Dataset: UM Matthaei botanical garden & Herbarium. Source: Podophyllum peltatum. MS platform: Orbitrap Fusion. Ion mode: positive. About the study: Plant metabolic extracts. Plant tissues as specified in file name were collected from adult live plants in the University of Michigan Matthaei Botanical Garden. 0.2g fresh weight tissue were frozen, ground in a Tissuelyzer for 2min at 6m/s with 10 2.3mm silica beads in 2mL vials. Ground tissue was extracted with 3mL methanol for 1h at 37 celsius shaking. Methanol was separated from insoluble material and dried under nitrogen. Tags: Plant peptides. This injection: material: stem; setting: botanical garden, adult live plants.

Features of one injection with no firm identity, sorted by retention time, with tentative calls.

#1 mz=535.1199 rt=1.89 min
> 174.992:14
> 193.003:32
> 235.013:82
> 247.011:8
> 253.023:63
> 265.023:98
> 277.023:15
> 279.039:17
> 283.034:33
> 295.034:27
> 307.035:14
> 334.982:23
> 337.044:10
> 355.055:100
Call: Unassigned.

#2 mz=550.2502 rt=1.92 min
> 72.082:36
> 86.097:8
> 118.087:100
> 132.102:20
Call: By mass alone: 132.102 C6H14NO2+, 118.087 C5H12NO2+, 86.097 C5H12N+, 72.082 C4H10N+. Tentative formulas, best first: C24H40NO13+ (100% of fragment height).

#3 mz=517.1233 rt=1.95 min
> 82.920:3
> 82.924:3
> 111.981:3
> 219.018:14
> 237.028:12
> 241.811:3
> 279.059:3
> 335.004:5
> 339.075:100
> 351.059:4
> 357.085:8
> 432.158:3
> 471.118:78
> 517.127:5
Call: Mass differences fit CH2O2 to 471.118. Tentative formulas, best first: C25H22N2NaO9+ (78% of fragment height).

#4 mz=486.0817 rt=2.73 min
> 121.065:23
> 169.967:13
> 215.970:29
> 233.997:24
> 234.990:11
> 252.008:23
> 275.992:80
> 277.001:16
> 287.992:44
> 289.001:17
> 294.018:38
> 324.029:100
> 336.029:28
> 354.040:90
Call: Mass differences fit C5H8O4 to 354.040, C6H10O5 to 324.029. Tentative formulas, best first: C18H20N3O11S+ (100% of fragment height). The first would be C18H19N3O11S as [M+H]+. Assuming C18H20N3O11S+: main product ions: 354.040 C13H12N3O7S+, 336.029 C13H10N3O6S+, 324.029 C12H10N3O6S+, 294.018 C11H8N3O5S+, 289.001 C10H9O8S+, 287.992 C8H6N3O7S+, 275.992 C7H6N3O7S+, 252.008 C9H6N3O4S+, 121.065 C8H9O+.

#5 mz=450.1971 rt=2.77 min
> 73.029:69 <C3H5O2+>
> 85.029:55 <C4H5O2+>
> 97.029:60 <C5H5O2+>
> 115.039:100 <C5H7O3+>
> 121.065:67 <C8H9O+>
> 127.039:36 <C6H7O3+>
> 133.050:28 <C5H9O4+>
> 145.050:69 <C6H9O4+>
> 163.060:21 <C6H11O5+>
> 187.075:38 <C12H11O2+>
> 205.086:38 <C12H13O3+>
> 217.086:36 <C13H13O3+>
> 235.097:33 <C13H15O4+>
> 247.097:20 <C14H15O4+>
Call: Tentatively OCC1OC(OCCc2ccc(O)cc2)C(OC2OCC(O)C(O)C2O)C(O)C1O or a related isomer (C19H28O11, [M+NH4]+). Class: Organooxygen compounds.
Possible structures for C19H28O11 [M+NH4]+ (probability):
22% OCC1OC(OCCc2ccc(O)cc2)C(OC2OCC(O)C(O)C2O)C(O)C1O
9% OCCc1ccc(OC2OC(COC3OCC(O)C(O)C3O)C(O)C(O)C2O)cc1
8% Oc1ccc(CCOC2OC(COC3OCC(O)C(O)C3O)C(O)C(O)C2O)cc1
3% Darendoside A, OCC1OC(OCCc2ccc(O)cc2)C(OC2OCC(O)(CO)C2O)C(O)C1O
58% none of these

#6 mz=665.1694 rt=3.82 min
> 52.051:4
> 335.075:9 <C14H16NaO8+>
> 341.065:5 <C18H13O7+>
> 462.093:5
> 497.126:17 <C20H26NaO13+>
> 503.116:88 <C22H24NaO12+>
> 506.767:5
> 665.168:100 <precursor>
Call: Ion C28H34NaO17+, likely [M+Na]+ of C28H34O17; structure open.

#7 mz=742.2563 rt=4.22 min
> 85.029:3
> 147.020:3
> 167.071:4
> 229.050:18 <C13H9O4+>
> 239.070:4
> 247.060:24 <C13H11O5+>
> 267.065:38 <C16H11O4+>
> 299.091:100 <C17H15O5+>
> 307.096:8 <C19H15O4+>
> 339.124:6 <C20H19O5+>
> 351.086:7 <C20H15O6+>
> 365.104:4 <C21H17O6+>
> 383.113:95 <C21H19O7+>
> 400.110:3
Call: Tentatively sinolignan B, COc1cc(C2c3cc4c(cc3C(OC3OC(COC5OC(CO)C(O)C(O)C5O)C(O)C(O)C3O)C3COC(=O)C23)OCO4)cc(OC)c1O or a related isomer (C33H40O18, [M+NH4]+).
Possible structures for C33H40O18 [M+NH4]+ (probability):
35% sinolignan B, COc1cc(C2c3cc4c(cc3C(OC3OC(COC5OC(CO)C(O)C(O)C5O)C(O)C(O)C3O)C3COC(=O)C23)OCO4)cc(OC)c1O
65% none of these

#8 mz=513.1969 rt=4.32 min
> 85.029:19 <C4H5O2+>
> 99.045:26 <C5H7O2+>
> 105.070:26 <C8H9+>
> 127.039:23 <C6H7O3+>
> 133.101:35 <C10H13+>
> 161.096:100 <C11H13O+>
> 163.112:36 <C11H15O+>
> 179.107:33 <C11H15O2+>
> 189.091:52 <C12H13O2+>
> 207.102:20 <C12H15O3+>
> 323.150:24 <C17H23O6+>
> 334.922:14
> 351.144:43 <C18H23O7+>
> 513.201:15 <precursor>
Call: Tentative composition C24H33O12+.

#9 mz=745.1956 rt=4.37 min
> 305.083:3
> 365.106:100 <C12H22NaO11+>
> 403.079:52 <C21H16NaO7+>
> 745.197:25 <precursor>
Call: Ion C33H38NaO18+, likely [M+Na]+ of C33H38O18; structure open.

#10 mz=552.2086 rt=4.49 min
> 85.029:7 <C4H5O2+>
> 133.101:8 <C10H13+>
> 137.060:100 <C8H9O2+>
> 175.148:10 <C13H19+>
> 207.066:6 <C11H11O4+>
> 219.065:6 <C12H11O4+>
> 231.066:6 <C13H11O4+>
> 293.080:9 <C18H13O4+>
> 297.113:6 <C18H17O4+>
> 307.096:13
> 325.107:74 <C19H17O5+>
> 337.108:16
> 343.118:55 <C19H19O6+>
> 355.117:21 <C20H19O6+>
Call: Tentatively Aegineoside, COc1cc(C2Oc3c(OC)cc(C=CC(=O)O)cc3C2CO)ccc1OC1OC(CO)C(O)C(O)C1O or a related isomer (C26H30O12, [M+NH4]+). Class: 2-arylbenzofuran flavonoids.

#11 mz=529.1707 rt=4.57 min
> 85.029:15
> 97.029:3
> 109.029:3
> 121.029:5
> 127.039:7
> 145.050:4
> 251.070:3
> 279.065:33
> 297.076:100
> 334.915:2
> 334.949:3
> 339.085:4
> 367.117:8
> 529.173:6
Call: Tentative formulas, best first: C27H29O11+ (83% of fragment height). The first would be C27H28O11 as [M+H]+. Assuming C27H29O11+: assigned ions: 367.117 C21H19O6+, 297.076 C17H13O5+, 279.065 C17H11O4+, 127.039 C6H7O3+, 121.029 C7H5O2+, 85.029 C4H5O2+.

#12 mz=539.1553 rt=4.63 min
> 141.055:5 <C7H9O3+>
> 169.050:23 <C8H9O4+>
> 171.065:4 <C8H11O4+>
> 217.049:8 <C12H9O4+>
> 255.065:7 <C15H11O4+>
> 286.084:4
> 287.092:28 <C16H15O5+>
> 293.081:6 <C18H13O4+>
> 295.097:4
> 321.076:5 <C19H13O5+>
> 325.107:9 <C19H17O5+>
> 353.103:6 <C20H17O6+>
> 371.113:100 <C20H19O7+>
> 539.156:12 <precursor>
Call: Tentative composition C28H27O11+. Another ion of the same compound would help confirm this.

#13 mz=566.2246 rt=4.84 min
> 85.029:2
> 161.060:6 <C10H9O2+>
> 169.086:8 <C9H13O3+>
> 175.076:20 <C11H11O2+>
> 219.065:100 <C12H11O4+>
> 247.060:12 <C13H11O5+>
Call: Tentative composition C27H36NO12+.

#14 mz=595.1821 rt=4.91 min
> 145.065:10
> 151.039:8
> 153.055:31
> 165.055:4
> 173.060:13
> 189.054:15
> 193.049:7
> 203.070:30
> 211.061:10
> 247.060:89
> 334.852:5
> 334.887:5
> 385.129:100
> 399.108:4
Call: By mass alone: 153.055 C8H9O3+. Tentative formulas, best first: C31H31O12+ (86% of fragment height).

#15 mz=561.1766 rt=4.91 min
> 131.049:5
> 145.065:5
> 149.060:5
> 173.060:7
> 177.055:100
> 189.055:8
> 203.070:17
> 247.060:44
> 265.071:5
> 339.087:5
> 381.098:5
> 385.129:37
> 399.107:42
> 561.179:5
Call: Tentative formulas, best first: C31H29O10+ (92% of fragment height). The first would be C31H28O10 as [M+H]+. Assuming C31H29O10+: assigned ions: 399.107 C21H19O8+, 385.129 C21H21O7+, 381.098 C21H17O7+, 339.087 C19H15O6+, 265.071 C13H13O6+, 247.060 C13H11O5+, 203.070 C12H11O3+, 189.055 C11H9O3+, 177.055 C10H9O3+, 173.060 C11H9O2+, 149.060 C9H9O2+, 145.065 C10H9O+, 131.049 C9H7O+.

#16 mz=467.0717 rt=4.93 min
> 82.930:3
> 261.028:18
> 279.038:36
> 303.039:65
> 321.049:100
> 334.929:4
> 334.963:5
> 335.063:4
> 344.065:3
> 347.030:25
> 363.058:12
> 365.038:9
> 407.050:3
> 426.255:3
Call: Tentative formulas, best first: C22H15N2O10+ (80% of fragment height).

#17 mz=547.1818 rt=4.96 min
> 69.034:4
> 85.029:11 <C4H5O2+>
> 97.029:5 <C5H5O2+>
> 127.039:3
> 153.018:6 <C7H5O4+>
> 179.033:5 <C9H7O4+>
> 251.092:29 <C13H15O5+>
> 259.097:6 <C15H15O4+>
> 311.056:10 <C17H11O6+>
> 317.066:8 <C16H13O7+>
> 329.066:27 <C17H13O7+>
> 353.103:9 <C20H17O6+>
> 385.128:100 <C21H21O7+>
> 547.181:7 <precursor>
Call: Ion C27H31O12+, likely [M+H]+ of C27H30O12; structure open.

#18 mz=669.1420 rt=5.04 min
> 121.029:4 <C7H5O2+>
> 265.071:4
> 267.334:3
> 279.342:3
> 289.054:12 <C9H14NaO9+>
> 302.100:4
> 403.079:100 <C21H16NaO7+>
> 417.104:3
> 446.765:3
> 515.242:3
> 518.199:3
> 583.138:5
> 625.152:30 <C29H30NaO14+ (loss of CO2)>
> 669.144:12 <precursor>
Call: Ion C30H30NaO16+, likely [M+Na]+ of C30H30O16; structure open. Another ion of the same compound would help confirm this.

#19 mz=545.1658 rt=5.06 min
> 85.029:3
> 153.019:4 <C7H5O4+>
> 231.102:8 <C14H15O3+>
> 323.092:2
> 328.064:4
> 329.060:3
> 333.077:2
> 340.063:3
> 351.086:12 <C20H15O6+>
> 383.113:100 <C21H19O7+>
> 442.096:36
> 443.092:4
> 499.117:3
> 527.112:3
Call: Ion C27H29O12+, likely [M+H]+ of C27H28O12; structure open.

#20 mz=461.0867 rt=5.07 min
> 52.920:2
> 54.903:2
> 82.924:3
> 86.981:2
> 299.091:10
> 334.857:3
> 334.891:4
> 375.051:3 <C21H11O7+ (loss of C4H6O2)>
> 377.066:24 <C21H13O7+ (loss of C4H4O2)>
> 443.076:3 <C25H15O8+ (loss of H2O)>
> 461.087:100 <precursor>
Call: [M+H]+ of C25H16O9; best candidate, uncertain: 5-Carboxyfluorescein diacetate, CC(=O)Oc1ccc2c(c1)Oc1cc(OC(C)=O)ccc1C21OC(=O)c2cc(C(=O)O)ccc21.
Possible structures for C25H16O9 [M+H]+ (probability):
56% 5-Carboxyfluorescein diacetate, CC(=O)Oc1ccc2c(c1)Oc1cc(OC(C)=O)ccc1C21OC(=O)c2cc(C(=O)O)ccc21
5% 6-Carboxyfluorescein diacetate, CC(=O)Oc1ccc2c(c1)Oc1cc(OC(C)=O)ccc1C21OC(=O)c2ccc(C(=O)O)cc21
39% none of these

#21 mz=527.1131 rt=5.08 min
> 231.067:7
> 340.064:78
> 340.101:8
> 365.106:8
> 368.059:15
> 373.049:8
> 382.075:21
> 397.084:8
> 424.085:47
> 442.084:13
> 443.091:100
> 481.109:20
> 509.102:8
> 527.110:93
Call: Mass differences fit CH2O2 to 481.109. Tentative formulas, best first: C25H23N2O9S+ (97% of fragment height).

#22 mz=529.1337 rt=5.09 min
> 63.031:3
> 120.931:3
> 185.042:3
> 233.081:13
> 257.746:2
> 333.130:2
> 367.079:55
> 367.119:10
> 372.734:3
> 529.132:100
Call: Tentative formulas, best first: C24H26NaO12+ (73% of fragment height).

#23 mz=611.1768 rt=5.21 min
> 145.065:12 <C10H9O+>
> 173.060:17 <C11H9O2+>
> 189.054:16 <C11H9O3+>
> 193.050:8 <C10H9O4+>
> 203.070:32 <C12H11O3+>
> 209.045:6 <C10H9O5+>
> 247.060:100 <C13H11O5+>
> 384.121:10 <C21H20O7+•>
> 385.128:90 <C21H21O7+>
> 399.108:5 <C21H19O8+>
> 535.158:5 <C29H27O10+ (loss of C2H4O3)>
> 549.134:5
> 567.149:29 <C29H27O12+ (loss of C2H4O)>
> 581.166:6 <C30H29O12+ (loss of CH2O)>
Call: Tentative composition C31H31O13+.

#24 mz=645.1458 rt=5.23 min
> 85.029:6 <C4H5O2+>
> 105.019:3
> 109.029:5 <C6H5O2+>
> 127.039:10 <C6H7O3+>
> 145.050:3
> 159.029:5 <C6H7O5+>
> 319.061:3
> 321.077:4
> 333.039:4
> 347.055:8 <C20H11O6+>
> 353.103:3
> 365.066:18 <C20H13O7+>
> 379.081:16 <C21H15O7+>
> 397.092:100 <C21H17O8+>
Call: Ion C30H29O16+, likely [M+H]+ of C30H28O16; structure open.

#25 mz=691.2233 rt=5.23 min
> 51.934:4
> 59.023:4
> 84.037:4
> 102.019:6
> 185.852:5
> 233.081:33 <C13H13O4+>
> 334.853:7
> 334.889:11
> 334.923:7
> 367.118:100 <C21H19O6+>
> 529.169:12 <C27H29O11+>
> 670.550:6
Call: Tentative composition C33H39O16+.

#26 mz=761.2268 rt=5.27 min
> 122.867:6
> 278.968:6
> 334.919:11
> 334.956:19
> 356.652:6
> 365.106:83 <C12H22NaO11+>
> 419.111:34
> 761.226:100 <precursor>
Call: Tentative composition C34H42NaO18+.
Possible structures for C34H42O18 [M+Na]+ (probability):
46% Picropodophyllin-4-O-, COc1cc(C2c3cc4c(cc3C(OC3OC(COC5OC(CO)C(O)C(O)C5O)C(O)C(O)C3O)C3COC(=O)C23)OCO4)cc(OC)c1OC
54% none of these

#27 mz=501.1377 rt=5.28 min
> 60.972:5
> 138.816:6
> 144.876:6
> 185.042:7 <C6H10NaO5+>
> 201.129:6
> 264.755:6
> 339.084:96 <C17H16NaO6+>
> 483.257:9
> 501.138:100 <precursor>
Call: Tentative composition C23H26NaO11+.
Possible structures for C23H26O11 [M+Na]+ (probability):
11% COc1cc(C2Cc3cccc(O)c3C(=O)O2)cc(OC)c1OC1OC(CO)C(O)C(O)C1O
5% COc1cc(C2Cc3cccc(OC4OC(CO)C(O)C(O)C4O)c3C(=O)O2)cc(OC)c1O
3% COc1cc(OC2OC(CO)C(O)C(O)C2O)cc(C(=O)C(=O)c2ccc(OC)c(OC)c2)c1
3% COc1c(C)c(OC2OC(CO)C(O)C(O)C2O)cc2c1C(=O)CC(c1ccc(O)c(O)c1)O2
78% none of these

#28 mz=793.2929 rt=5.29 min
> 85.029:11 <C4H5O2+>
> 219.065:19 <C12H11O4+>
> 280.166:6
> 319.102:7 <C13H19O9+>
> 334.924:7
> 334.959:16
> 352.681:7
> 395.113:9 <C22H19O7+>
> 426.669:6
> 451.175:100 <C26H27O7+>
> 469.186:57 <C26H29O8+>
> 613.228:74 <C32H37O12+>
> 631.239:27 <C32H39O13+>
> 766.168:6
Call: Tentative composition C38H49O18+.

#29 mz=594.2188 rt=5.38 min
> 181.086:2
> 229.050:5 <C13H9O4+>
> 282.089:16 <C17H14O4+•>
> 298.083:3
> 313.107:100 <C18H17O5+>
> 338.115:3
> 339.121:2
> 353.138:4
> 379.117:3
> 397.128:44 <C22H21O7+>
Call: Tentatively Podophyllotoxin, glucoside, COc1cc(C2c3cc4c(cc3C(OC3OC(CO)C(O)C(O)C3O)C3COC(=O)C23)OCO4)cc(OC)c1OC or a related isomer (C28H32O13, [M+NH4]+).
Possible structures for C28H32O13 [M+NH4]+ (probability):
28% beta-Peltatin-5-o-glucopyranoside, COc1cc(C2c3cc4c(c(OC5OC(CO)C(O)C(O)C5O)c3CC3COC(=O)C32)OCO4)cc(OC)c1OC
10% Podophyllotoxin, glucoside, COc1cc(C2c3cc4c(cc3C(OC3OC(CO)C(O)C(O)C3O)C3COC(=O)C23)OCO4)cc(OC)c1OC
62% none of these
